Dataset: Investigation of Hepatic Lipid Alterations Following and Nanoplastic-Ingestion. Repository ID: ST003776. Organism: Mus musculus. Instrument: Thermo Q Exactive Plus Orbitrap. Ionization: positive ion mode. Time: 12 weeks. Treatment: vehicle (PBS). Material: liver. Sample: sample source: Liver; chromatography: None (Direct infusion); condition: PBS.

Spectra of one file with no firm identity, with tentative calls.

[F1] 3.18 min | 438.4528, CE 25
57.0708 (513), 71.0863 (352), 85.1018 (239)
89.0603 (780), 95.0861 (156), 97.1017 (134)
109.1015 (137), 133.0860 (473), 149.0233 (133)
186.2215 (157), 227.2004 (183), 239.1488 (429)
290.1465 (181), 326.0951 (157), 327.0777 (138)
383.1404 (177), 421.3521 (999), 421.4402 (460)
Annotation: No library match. Formula: undetermined. Fragments with one fitting formula: 109.1015 C8H13+, 97.1017 C7H13+, 95.0861 C7H11+, 89.0603 C4H9O2+, 85.1018 C6H13+, 71.0863 C5H11+.

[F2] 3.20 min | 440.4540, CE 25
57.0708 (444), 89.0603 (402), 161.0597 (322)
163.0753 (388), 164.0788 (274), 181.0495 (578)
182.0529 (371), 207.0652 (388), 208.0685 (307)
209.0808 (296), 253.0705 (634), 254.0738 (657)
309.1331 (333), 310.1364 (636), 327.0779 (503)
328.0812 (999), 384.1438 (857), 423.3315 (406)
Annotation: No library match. Formula: undetermined. Fragments with one fitting formula: 89.0603 C4H9O2+.

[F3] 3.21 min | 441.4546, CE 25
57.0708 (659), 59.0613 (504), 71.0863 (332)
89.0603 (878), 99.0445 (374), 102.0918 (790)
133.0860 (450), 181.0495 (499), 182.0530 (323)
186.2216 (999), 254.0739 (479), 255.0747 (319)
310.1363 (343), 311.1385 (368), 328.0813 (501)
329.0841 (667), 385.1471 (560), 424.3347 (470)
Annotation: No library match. Formula: undetermined. Fragments with one fitting formula: 102.0918 C5H12NO+, 99.0445 C5H7O2+, 89.0603 C4H9O2+, 71.0863 C5H11+, 59.0613 C2H7N2+.
